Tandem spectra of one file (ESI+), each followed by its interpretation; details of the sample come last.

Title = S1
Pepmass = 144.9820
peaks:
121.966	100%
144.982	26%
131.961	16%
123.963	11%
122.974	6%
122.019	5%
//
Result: Reads as inorganic or metal-containing ion. Elutes at 6.6 min.

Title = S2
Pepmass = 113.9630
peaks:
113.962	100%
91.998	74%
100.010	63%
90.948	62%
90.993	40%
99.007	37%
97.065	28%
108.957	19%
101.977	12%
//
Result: Reads as inorganic or metal-containing ion. A better scan would help confirm this. Elutes at 6.7 min.

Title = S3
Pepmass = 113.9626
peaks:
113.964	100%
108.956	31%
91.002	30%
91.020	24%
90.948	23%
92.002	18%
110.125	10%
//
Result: Reads as inorganic or metal-containing ion. A better scan would help confirm this. Elutes at 7.2 min.

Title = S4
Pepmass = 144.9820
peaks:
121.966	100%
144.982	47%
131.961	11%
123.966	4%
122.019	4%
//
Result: Reads as inorganic or metal-containing ion. Elutes at 7.4 min.

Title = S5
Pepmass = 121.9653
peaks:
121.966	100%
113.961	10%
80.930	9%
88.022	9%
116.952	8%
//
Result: Reads as inorganic or metal-containing ion. A better scan would help confirm this. Elutes at 7.8 min.

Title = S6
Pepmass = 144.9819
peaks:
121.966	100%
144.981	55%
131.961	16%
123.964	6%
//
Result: Reads as inorganic or metal-containing ion. Elutes at 8.0 min.

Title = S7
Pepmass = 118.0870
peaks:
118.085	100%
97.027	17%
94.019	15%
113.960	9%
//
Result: The ion is C5H12NO2+. A better scan would help confirm this. Elutes at 8.1 min.

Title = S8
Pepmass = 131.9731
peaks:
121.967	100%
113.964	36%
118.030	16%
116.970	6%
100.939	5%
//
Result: Reads as inorganic or metal-containing ion. A better scan would help confirm this. Elutes at 8.2 min.

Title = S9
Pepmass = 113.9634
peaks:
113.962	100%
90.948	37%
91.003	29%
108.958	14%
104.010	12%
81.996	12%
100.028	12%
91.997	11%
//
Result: Reads as inorganic or metal-containing ion. A better scan would help confirm this. Elutes at 8.3 min.

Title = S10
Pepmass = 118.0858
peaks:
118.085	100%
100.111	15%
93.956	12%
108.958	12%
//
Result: Ion formula probably C5H12NO2+. Elutes at 8.6 min.

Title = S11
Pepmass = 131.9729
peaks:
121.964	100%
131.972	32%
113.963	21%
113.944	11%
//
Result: Reads as inorganic or metal-containing ion. A better scan would help confirm this. Elutes at 8.7 min.

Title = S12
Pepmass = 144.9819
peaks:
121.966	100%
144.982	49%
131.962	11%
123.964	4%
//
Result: Reads as inorganic or metal-containing ion. Elutes at 8.7 min.

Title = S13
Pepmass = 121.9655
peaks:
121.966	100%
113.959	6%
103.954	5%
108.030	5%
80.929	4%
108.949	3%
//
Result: Reads as inorganic or metal-containing ion. A better scan would help confirm this. Elutes at 8.9 min.

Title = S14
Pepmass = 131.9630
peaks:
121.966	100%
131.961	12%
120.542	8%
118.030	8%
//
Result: Reads as inorganic or metal-containing ion. A better scan would help confirm this. Elutes at 9.2 min.

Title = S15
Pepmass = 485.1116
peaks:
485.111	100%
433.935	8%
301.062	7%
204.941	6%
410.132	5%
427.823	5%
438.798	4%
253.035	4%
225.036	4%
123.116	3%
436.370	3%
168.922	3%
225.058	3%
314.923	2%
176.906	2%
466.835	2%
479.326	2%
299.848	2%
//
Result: Ion formula probably C23H21F3N2NaO3S+. Another ion of the same compound would help confirm this. Elutes at 9.3 min.

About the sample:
Mass spectrometer: maXis 4G
Run type: blank
Project: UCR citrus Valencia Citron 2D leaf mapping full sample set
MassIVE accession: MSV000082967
